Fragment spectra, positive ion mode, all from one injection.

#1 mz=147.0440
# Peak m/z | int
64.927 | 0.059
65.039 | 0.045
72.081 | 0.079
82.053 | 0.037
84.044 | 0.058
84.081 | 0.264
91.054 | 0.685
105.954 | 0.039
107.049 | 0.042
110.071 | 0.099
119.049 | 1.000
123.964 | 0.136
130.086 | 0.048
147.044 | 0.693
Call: Losses from the precursor: CO to 119.049. By mass alone: 91.054 C7H7+, 84.081 C5H10N+, 84.044 C4H6NO+, 72.081 C4H10N+. Possible markers: 91.054 (benzyl or tropylium), 84.081 (lysine or pipecolate immonium). RT 2.3 min.

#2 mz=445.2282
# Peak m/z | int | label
70.065 | 1.000 | C4H8N+
71.069 | 0.032 | 
72.081 | 0.094 | C4H10N+
74.060 | 0.049 | C3H8NO+
84.044 | 0.092 | C4H6NO+
86.096 | 0.205 | C5H12N+
87.056 | 0.047 | C3H7N2O+
101.071 | 0.034 | 
116.070 | 0.040 | C5H10NO2+
203.103 | 0.090 | C8H15N2O4+
215.139 | 0.237 | C10H19N2O3+
217.118 | 0.151 | C9H17N2O4+
231.097 | 0.052 | C9H15N2O5+
243.110 | 0.035 | 
245.112 | 0.057 | C10H17N2O5+
445.234 | 0.042 | precursor
Call: Tentative composition C19H33N4O8+. RT 1.9 min.

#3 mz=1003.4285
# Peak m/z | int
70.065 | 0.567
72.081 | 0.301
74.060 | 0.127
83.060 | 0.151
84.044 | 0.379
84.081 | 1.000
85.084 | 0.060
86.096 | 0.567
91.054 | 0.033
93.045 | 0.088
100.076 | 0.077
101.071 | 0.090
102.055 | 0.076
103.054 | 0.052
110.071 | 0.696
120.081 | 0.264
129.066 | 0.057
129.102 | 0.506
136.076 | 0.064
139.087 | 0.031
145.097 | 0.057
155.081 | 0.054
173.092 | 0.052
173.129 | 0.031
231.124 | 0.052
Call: By mass alone: 173.092 C7H13N2O3+, 155.081 C7H11N2O2+, 145.097 C6H13N2O2+, 136.076 C8H10NO+, 129.102 C6H13N2O+, 129.066 C5H9N2O2+, 120.081 C8H10N+, 110.071 C5H8N3+, 103.054 C8H7+, 102.055 C4H8NO2+, 101.071 C4H9N2O+, 100.076 C5H10NO+, 93.045 C5H5N2+, 86.096 C5H12N+, 84.081 C5H10N+, 84.044 C4H6NO+, 83.060 C4H7N2+, 74.060 C3H8NO+, 72.081 C4H10N+, 70.065 C4H8N+. Possible markers: 120.081 (phenylalanine immonium), 110.071 (histidine immonium), 86.096 (leucine or isoleucine immonium). RT 6.3 min.

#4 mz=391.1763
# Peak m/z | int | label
57.070 | 0.100 | C4H9+
70.065 | 0.149 | C4H8N+
71.086 | 0.115 | C5H11+
81.070 | 0.048 | C6H9+
86.096 | 0.048 | C5H12N+
95.085 | 0.033 | 
112.076 | 0.043 | C6H10NO+
116.071 | 0.040 | C5H10NO2+
120.081 | 0.035 | 
130.065 | 0.080 | C9H8N+
132.081 | 0.069 | C9H10N+
144.081 | 0.039 | 
149.023 | 1.000 | C8H5O3+
159.092 | 0.149 | C10H11N2+
167.034 | 0.078 | 
170.060 | 0.046 | C11H8NO+
245.092 | 0.069 | C13H13N2O3+
Call: Likely H-trp-trp-oh, NC(Cc1c[nH]c2ccccc12)C(=O)NC(Cc1c[nH]c2ccccc12)C(=O)O or a close isomer (C22H22N4O3, [M+H]+). RT 2.4 min.
Chance of each structure for C22H22N4O3 [M+H]+: H-trp-trp-oh, NC(Cc1c[nH]c2ccccc12)C(=O)NC(Cc1c[nH]c2ccccc12)C(=O)O (0.83) | other (0.17)

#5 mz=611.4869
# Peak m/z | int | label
55.055 | 0.250 | C4H7+
67.054 | 0.802 | C5H7+
69.070 | 0.241 | C5H9+
79.054 | 0.309 | C6H7+
81.070 | 1.000 | C6H9+
83.085 | 0.155 | C6H11+
85.065 | 0.074 | C5H9O+
91.054 | 0.176 | C7H7+
93.070 | 0.379 | C7H9+
95.086 | 0.797 | C7H11+
97.101 | 0.088 | C7H13+
105.070 | 0.142 | C8H9+
107.085 | 0.221 | C8H11+
109.101 | 0.398 | C8H13+
119.086 | 0.126 | C9H11+
121.101 | 0.219 | C9H13+
123.117 | 0.155 | C9H15+
131.086 | 0.100 | C10H11+
133.101 | 0.118 | C10H13+
135.117 | 0.158 | C10H15+
145.101 | 0.087 | C11H13+
147.117 | 0.093 | C11H15+
149.133 | 0.071 | C11H17+
161.133 | 0.109 | C12H17+
261.221 | 0.196 | C18H29O+
279.232 | 0.649 | C18H31O2+
297.242 | 0.205 | C18H33O3+
611.488 | 0.338 | precursor
Call: Tentative composition C36H67O7+. RT 2.8 min.
Chance of each structure for C36H68O8 [M+H-H2O]+: CCCCCC=CCC(O)C(O)CCCCCCCC(=O)OC(CCCCCCCC(=O)O)C(O)CCCCCCCCO (in silico) (0.07) | CCCCCC=CCC(O)C(O)CCCCCCCC(=O)OC(CCCCCCCC(=O)O)C(O)CC(O)CCCCCC (in silico) (0.06) | other (0.87)

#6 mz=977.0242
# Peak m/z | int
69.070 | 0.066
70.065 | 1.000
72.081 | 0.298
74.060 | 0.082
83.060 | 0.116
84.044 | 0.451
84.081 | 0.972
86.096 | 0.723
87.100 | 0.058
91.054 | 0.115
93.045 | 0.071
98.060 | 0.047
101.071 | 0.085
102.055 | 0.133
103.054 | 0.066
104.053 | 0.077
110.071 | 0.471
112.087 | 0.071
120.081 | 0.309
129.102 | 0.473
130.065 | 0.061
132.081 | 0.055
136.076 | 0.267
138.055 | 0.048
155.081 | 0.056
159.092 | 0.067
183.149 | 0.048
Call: By mass alone: 159.092 C10H11N2+, 155.081 C7H11N2O2+, 136.076 C8H10NO+, 132.081 C9H10N+, 130.065 C9H8N+, 129.102 C6H13N2O+, 120.081 C8H10N+, 112.087 C5H10N3+, 110.071 C5H8N3+, 103.054 C8H7+, 102.055 C4H8NO2+, 101.071 C4H9N2O+, 93.045 C5H5N2+, 91.054 C7H7+, 86.096 C5H12N+, 84.081 C5H10N+, 84.044 C4H6NO+, 83.060 C4H7N2+, 74.060 C3H8NO+, 72.081 C4H10N+, 70.065 C4H8N+, 69.070 C5H9+. Possible markers: 136.076 (tyrosine immonium), 120.081 (phenylalanine immonium), 110.071 (histidine immonium). RT 5.9 min.

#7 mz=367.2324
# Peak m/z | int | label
55.055 | 0.044 | C4H7+
59.049 | 1.000 | C3H7O+
67.054 | 0.075 | C5H7+
69.070 | 0.056 | C5H9+
70.065 | 0.085 | 
79.054 | 0.073 | C6H7+
81.070 | 0.103 | C6H9+
91.054 | 0.066 | C7H7+
93.070 | 0.086 | C7H9+
95.049 | 0.058 | C6H7O+
95.086 | 0.100 | C7H11+
103.075 | 0.085 | C5H11O2+
105.070 | 0.076 | C8H9+
107.085 | 0.066 | C8H11+
109.101 | 0.054 | C8H13+
117.055 | 0.046 | C5H9O3+
117.091 | 0.050 | C6H13O2+
119.086 | 0.068 | C9H11+
121.101 | 0.055 | C9H13+
126.022 | 0.048 | 
131.070 | 0.489 | C6H11O3+
133.101 | 0.067 | C10H13+
135.081 | 0.040 | 
145.101 | 0.044 | C11H13+
151.112 | 0.045 | C10H15O+
159.117 | 0.040 | 
191.106 | 0.041 | C12H15O2+
275.200 | 0.089 | 
Call: C17H35O8+; most likely C17H34O8 as [M+H]+. No structure assigned. RT 2.5 min.

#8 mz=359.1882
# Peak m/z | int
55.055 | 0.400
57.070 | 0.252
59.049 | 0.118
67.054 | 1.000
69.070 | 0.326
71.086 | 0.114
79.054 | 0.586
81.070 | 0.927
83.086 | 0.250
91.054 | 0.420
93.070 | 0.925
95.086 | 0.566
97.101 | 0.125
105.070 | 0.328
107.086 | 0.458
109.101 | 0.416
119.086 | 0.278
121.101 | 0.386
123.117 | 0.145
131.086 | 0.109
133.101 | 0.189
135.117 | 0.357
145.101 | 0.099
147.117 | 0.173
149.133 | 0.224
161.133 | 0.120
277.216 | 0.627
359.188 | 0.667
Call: By mass alone: 161.133 C12H17+, 149.133 C11H17+, 147.117 C11H15+, 145.101 C11H13+, 135.117 C10H15+, 133.101 C10H13+, 131.086 C10H11+, 123.117 C9H15+, 121.101 C9H13+, 119.086 C9H11+, 109.101 C8H13+, 107.086 C8H11+, 105.070 C8H9+, 97.101 C7H13+, 95.086 C7H11+, 93.070 C7H9+, 91.054 C7H7+, 83.086 C6H11+, 81.070 C6H9+, 79.054 C6H7+, 71.086 C5H11+, 69.070 C5H9+, 67.054 C5H7+, 59.049 C3H7O+, 57.070 C4H9+, 55.055 C4H7+. Possible markers: 91.054 (benzyl or tropylium). Formula candidates: C18H31O5S+, score 0.41; C21H28ClN2O+, score 0.20. RT 3.4 min.

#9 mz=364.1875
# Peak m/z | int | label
56.050 | 0.048 | C3H6N+
70.065 | 1.000 | C4H8N+
72.081 | 0.068 | C4H10N+
74.060 | 0.088 | C3H8NO+
84.044 | 0.038 | 
86.096 | 0.155 | C5H12N+
101.071 | 0.051 | C4H9N2O+
116.071 | 0.073 | C5H10NO2+
120.081 | 0.263 | C8H10N+
187.144 | 0.186 | C9H19N2O2+
199.108 | 0.047 | C9H15N2O3+
215.139 | 0.076 | C10H19N2O3+
217.118 | 0.235 | C9H17N2O4+
217.135 | 0.057 | 
221.128 | 0.043 | C12H17N2O2+
245.129 | 0.075 | C14H17N2O2+
263.139 | 0.064 | C14H19N2O3+
346.177 | 0.032 | 
364.187 | 0.141 | precursor
Call: C18H26N3O5+; most likely C18H25N3O5 as [M+H]+. No structure assigned. RT 2.2 min.

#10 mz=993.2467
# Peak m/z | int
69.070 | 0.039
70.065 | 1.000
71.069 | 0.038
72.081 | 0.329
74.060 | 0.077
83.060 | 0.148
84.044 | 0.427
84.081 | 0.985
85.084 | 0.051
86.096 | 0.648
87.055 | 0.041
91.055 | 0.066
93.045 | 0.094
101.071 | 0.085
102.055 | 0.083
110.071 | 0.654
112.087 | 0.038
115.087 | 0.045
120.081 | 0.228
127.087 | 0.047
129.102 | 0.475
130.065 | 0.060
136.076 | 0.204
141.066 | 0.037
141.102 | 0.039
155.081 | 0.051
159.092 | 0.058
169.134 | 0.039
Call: By mass alone: 159.092 C10H11N2+, 155.081 C7H11N2O2+, 136.076 C8H10NO+, 130.065 C9H8N+, 129.102 C6H13N2O+, 120.081 C8H10N+, 110.071 C5H8N3+, 102.055 C4H8NO2+, 101.071 C4H9N2O+, 93.045 C5H5N2+, 91.055 C7H7+, 86.096 C5H12N+, 84.081 C5H10N+, 84.044 C4H6NO+, 83.060 C4H7N2+, 74.060 C3H8NO+, 72.081 C4H10N+, 70.065 C4H8N+. Possible markers: 136.076 (tyrosine immonium), 120.081 (phenylalanine immonium), 110.071 (histidine immonium). RT 6.2 min.

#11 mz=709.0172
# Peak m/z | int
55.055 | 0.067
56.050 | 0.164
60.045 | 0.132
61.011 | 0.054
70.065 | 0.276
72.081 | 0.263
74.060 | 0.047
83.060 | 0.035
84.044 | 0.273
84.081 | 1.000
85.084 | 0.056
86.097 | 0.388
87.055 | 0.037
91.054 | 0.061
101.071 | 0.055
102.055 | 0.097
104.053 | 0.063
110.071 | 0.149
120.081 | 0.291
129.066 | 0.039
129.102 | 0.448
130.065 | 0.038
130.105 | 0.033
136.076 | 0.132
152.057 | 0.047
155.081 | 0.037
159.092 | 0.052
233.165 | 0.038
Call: By mass alone: 159.092 C10H11N2+, 136.076 C8H10NO+, 129.102 C6H13N2O+, 120.081 C8H10N+, 110.071 C5H8N3+, 102.055 C4H8NO2+, 101.071 C4H9N2O+, 91.054 C7H7+, 86.097 C5H12N+, 84.081 C5H10N+, 84.044 C4H6NO+, 72.081 C4H10N+, 70.065 C4H8N+, 60.045 C2H6NO+, 56.050 C3H6N+, 55.055 C4H7+. Possible markers: 120.081 (phenylalanine immonium), 86.097 (leucine or isoleucine immonium), 84.081 (lysine or pipecolate immonium). RT 6.2 min.

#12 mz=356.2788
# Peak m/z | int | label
55.055 | 0.052 | C4H7+
60.045 | 0.169 | C2H6NO+
67.054 | 0.161 | C5H7+
69.070 | 0.043 | C5H9+
71.049 | 0.016 | C4H7O+
79.054 | 0.044 | C6H7+
81.070 | 0.200 | C6H9+
83.085 | 0.023 | C6H11+
91.054 | 0.032 | C7H7+
93.070 | 0.057 | C7H9+
95.086 | 0.175 | C7H11+
97.101 | 0.014 | C7H13+
105.070 | 0.025 | C8H9+
107.086 | 0.040 | C8H11+
109.101 | 0.072 | C8H13+
119.086 | 0.026 | C9H11+
121.101 | 0.035 | C9H13+
123.117 | 0.026 | C9H15+
133.101 | 0.021 | C10H13+
135.117 | 0.023 | C10H15+
145.101 | 0.017 | C11H13+
147.116 | 0.017 | C11H15+
154.123 | 0.031 | C9H16NO+
158.154 | 0.034 | C9H20NO+
279.232 | 0.014 | C18H31O2+ (loss of C2H7NO2)
296.258 | 0.047 | C18H34NO2+ (loss of C2H4O2)
314.269 | 0.058 | C18H36NO3+ (loss of C2H2O)
356.279 | 1.000 | precursor
Call: C20H38NO4+; most likely C20H37NO4 as [M+H]+. No structure assigned. RT 2.8 min.

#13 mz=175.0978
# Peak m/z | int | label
54.034 | 0.307 | C3H4N+
56.050 | 0.224 | C3H6N+
68.050 | 0.259 | C4H6N+
70.065 | 0.094 | C4H8N+
81.045 | 0.189 | C4H5N2+ (loss of C5H6N2)
82.065 | 0.108 | C5H8N+ (loss of C4H3N3)
83.060 | 0.183 | C4H7N2+ (loss of C5H4N2)
93.045 | 0.155 | C5H5N2+ (loss of C4H6N2)
94.065 | 0.142 | C6H8N+ (loss of C3H3N3)
95.060 | 0.740 | C5H7N2+ (loss of C4H4N2)
96.068 | 0.156 | 
97.076 | 0.281 | C5H9N2+ (loss of C4H2N2)
107.060 | 0.185 | C6H7N2+ (loss of C3H4N2)
108.056 | 0.187 | C5H6N3+ (loss of C4H5N)
109.076 | 0.443 | C6H9N2+ (loss of C3H2N2)
110.072 | 0.134 | C5H8N3+ (loss of C4H3N)
111.092 | 0.115 | 
119.061 | 0.157 | C7H7N2+ (loss of C2H4N2)
121.076 | 0.099 | C7H9N2+ (loss of C2H2N2)
122.071 | 0.512 | C6H8N3+ (loss of C3H3N)
134.071 | 0.381 | C7H8N3+ (loss of C2H3N)
135.067 | 0.253 | C6H7N4+ (loss of C3H4)
135.090 | 0.162 | 
136.087 | 1.000 | C7H10N3+ (loss of C2HN)
137.095 | 0.484 | 
150.066 | 0.109 | 
150.103 | 0.299 | 
160.087 | 0.309 | 
Call: Ion formula C9H11N4+; adduct and structure open. A better scan would help confirm this. RT 5.3 min.

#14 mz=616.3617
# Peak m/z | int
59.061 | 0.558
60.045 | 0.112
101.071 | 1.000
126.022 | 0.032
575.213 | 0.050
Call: By mass alone: 101.071 C4H9N2O+, 60.045 C2H6NO+, 59.061 C2H7N2+. RT 5.6 min.

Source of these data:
Organism: Mus musculus
Acquired on: Q Exactive
Method: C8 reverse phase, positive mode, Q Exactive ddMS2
Time: 12 days post infection
Material: small intestine contents
Treatment: uninfected control
Dataset: Mice GIMap Small-Intestine Positive
